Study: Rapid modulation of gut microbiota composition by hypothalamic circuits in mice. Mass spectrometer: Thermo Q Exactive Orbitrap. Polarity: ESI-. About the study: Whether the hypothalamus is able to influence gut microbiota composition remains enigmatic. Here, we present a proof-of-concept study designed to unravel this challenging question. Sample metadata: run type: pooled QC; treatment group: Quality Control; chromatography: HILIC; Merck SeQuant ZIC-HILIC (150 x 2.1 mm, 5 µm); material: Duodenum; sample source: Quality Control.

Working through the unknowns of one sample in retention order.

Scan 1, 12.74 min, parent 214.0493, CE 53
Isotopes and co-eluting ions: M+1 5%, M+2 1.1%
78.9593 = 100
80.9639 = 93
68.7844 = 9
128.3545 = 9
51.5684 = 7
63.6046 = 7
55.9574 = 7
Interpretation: Tentative composition C5H13NO6P-.
Annotated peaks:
78.9593: O3P-

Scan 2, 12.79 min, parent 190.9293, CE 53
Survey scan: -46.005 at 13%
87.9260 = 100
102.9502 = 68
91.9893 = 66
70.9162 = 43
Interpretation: Likely inorganic or metal-containing ion.

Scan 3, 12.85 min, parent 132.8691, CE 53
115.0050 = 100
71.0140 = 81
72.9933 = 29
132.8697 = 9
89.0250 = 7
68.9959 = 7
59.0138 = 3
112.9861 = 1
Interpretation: Formula: undetermined. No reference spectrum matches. The spectrum may be mixed.

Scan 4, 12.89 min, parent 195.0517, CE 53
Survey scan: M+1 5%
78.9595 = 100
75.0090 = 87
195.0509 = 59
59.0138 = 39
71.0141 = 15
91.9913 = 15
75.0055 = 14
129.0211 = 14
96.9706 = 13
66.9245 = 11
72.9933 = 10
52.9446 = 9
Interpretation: Ion formula C6H11O7-; adduct and structure open. A better scan would help confirm this.
Annotated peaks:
195.0509: C6H11O7- (precursor)
75.0090: C2H3O3-
72.9933: C2HO3-
71.0141: C3H3O2-
59.0138: C2H3O2-
Structure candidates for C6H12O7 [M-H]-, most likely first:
Gluconic acid, O=C(O)C(O)C(O)C(O)C(O)CO, p=0.11
2-hydroperoxy-6-(hydroxymethyl)oxane-3,4,5-triol, OCC1OC(OO)C(O)C(O)C1O, p=0.05
6-(hydroxymethyl)oxane-2,2,3,4,5-pentol, OCC1OC(O)(O)C(O)C(O)C1O, p=0.05
6-(hydroxymethyl)oxane-2,3,3,4,5-pentol, OCC1OC(O)C(O)(O)C(O)C1O, p=0.03
2,5-bis(hydroxymethyl)oxolane-2,3,4,5-tetrol, OCC1(O)OC(O)(CO)C(O)C1O, p=0.03
something else, p=0.73

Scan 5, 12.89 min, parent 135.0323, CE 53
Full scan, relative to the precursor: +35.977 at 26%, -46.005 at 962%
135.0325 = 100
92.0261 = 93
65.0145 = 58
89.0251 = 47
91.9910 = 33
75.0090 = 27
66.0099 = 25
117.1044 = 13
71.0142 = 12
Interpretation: Precursor loses HNCO to 92.0261. Low-mass fragments fit 71.0142 C3H3O2-. Formula: undetermined. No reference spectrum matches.

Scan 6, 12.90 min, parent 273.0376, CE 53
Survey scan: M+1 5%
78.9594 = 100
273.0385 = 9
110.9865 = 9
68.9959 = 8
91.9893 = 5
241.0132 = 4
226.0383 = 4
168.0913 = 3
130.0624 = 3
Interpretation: Formula candidates: C7H14O9P- 0.60. If right, neutral C7H15O9P, [M-H]-. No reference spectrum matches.

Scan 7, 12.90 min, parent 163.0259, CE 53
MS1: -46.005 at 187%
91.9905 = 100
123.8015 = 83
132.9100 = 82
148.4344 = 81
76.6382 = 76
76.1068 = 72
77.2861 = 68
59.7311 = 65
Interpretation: Tentative composition C6H3N4O2-. Much of the strong signal is not assigned to this ion.

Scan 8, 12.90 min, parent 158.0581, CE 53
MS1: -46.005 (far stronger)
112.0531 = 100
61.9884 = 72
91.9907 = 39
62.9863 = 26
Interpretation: Tentative composition C3H13NO4P-.

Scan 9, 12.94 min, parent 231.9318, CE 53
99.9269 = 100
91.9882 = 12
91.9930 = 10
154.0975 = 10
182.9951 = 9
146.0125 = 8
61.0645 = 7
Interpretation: Likely inorganic or metal-containing ion. A better scan would help confirm this.

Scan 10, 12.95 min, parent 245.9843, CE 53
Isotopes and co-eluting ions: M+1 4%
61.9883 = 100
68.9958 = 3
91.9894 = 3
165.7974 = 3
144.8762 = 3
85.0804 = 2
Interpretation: Formula candidates: C4H9NO7PS- 0.17. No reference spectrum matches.

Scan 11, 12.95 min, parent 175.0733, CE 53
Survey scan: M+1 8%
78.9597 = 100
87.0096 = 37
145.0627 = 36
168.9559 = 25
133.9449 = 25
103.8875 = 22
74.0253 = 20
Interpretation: Precursor loses CH2O to 145.0627. Low-mass fragments fit 74.0253 C2H4NO2-. Formula: undetermined. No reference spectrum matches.

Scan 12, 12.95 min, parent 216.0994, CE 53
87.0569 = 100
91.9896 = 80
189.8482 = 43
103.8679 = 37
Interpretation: Tentatively Alanyl-l-glutamine, CC(N)C(=O)NC(CCC(N)=O)C(=O)O or a related isomer (C8H15N3O4, [M-H]-). Class: Carboxylic acids and derivatives. A better scan would help confirm this.
Annotated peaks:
87.0569: C3H7N2O-
Structure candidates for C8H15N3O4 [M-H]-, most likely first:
Alanyl-l-glutamine, CC(N)C(=O)NC(CCC(N)=O)C(=O)O, p=0.52
something else, p=0.48

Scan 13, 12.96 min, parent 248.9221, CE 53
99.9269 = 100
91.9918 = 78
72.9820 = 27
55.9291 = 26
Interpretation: Likely inorganic or metal-containing ion.

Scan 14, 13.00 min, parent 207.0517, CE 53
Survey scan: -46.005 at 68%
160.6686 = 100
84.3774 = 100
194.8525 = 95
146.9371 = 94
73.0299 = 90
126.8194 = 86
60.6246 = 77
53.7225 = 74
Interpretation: Ion formula C7H11O7-; adduct and structure open. A better scan would help confirm this. Much of the strong signal is not assigned to this ion.

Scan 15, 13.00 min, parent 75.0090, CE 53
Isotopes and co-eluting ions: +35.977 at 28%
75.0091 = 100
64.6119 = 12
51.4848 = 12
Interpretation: Ion formula C2H3O3-; adduct and structure open. A better scan would help confirm this.

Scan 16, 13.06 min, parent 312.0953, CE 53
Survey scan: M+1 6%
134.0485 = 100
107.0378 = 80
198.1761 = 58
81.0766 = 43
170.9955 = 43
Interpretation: Tentatively Adenosine, Nc1ncnc2c1ncn2C1OC(CO)C(O)C1O or a related isomer (C10H13N5O4, [M+HCOO]-).
Annotated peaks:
134.0485: C7H6N2O-•
107.0378: C6H5NO-•
Structure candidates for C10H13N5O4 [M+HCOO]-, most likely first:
Adenosine, Nc1ncnc2c1ncn2C1OC(CO)C(O)C1O, p=0.34
something else, p=0.66

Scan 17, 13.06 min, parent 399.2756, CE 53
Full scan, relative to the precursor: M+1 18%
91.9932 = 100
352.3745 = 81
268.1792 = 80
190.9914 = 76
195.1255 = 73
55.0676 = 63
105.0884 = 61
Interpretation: Tentative composition C22H39O6-. A better scan would help confirm this. Much of the strong signal is not assigned to this ion.

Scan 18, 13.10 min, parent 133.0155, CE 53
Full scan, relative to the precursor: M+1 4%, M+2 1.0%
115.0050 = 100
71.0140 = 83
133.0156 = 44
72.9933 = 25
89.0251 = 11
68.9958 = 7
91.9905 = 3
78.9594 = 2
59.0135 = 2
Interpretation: Tentative composition C5HN4O-. A better scan would help confirm this.

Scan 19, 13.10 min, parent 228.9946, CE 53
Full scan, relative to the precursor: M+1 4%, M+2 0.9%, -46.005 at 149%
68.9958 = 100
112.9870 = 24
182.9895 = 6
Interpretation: Tentative composition C4H3F6O4-.
Annotated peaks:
182.9895: C3HF6O2- loss of CH2O2
68.9958: CF3-

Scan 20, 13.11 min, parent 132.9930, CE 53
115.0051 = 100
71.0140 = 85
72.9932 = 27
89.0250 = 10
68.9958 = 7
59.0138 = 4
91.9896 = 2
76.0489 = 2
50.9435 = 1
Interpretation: Low-mass fragments fit 71.0140 C3H3O2-. Formula: undetermined. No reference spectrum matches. The spectrum may be mixed.

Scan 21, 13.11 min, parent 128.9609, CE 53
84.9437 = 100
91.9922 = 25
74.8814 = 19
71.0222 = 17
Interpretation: Likely inorganic or metal-containing ion. The spectrum may be mixed.

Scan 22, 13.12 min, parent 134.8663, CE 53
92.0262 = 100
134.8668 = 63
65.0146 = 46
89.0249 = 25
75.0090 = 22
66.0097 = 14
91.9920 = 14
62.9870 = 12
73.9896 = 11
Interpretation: Formula: undetermined. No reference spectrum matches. The spectrum may be mixed.
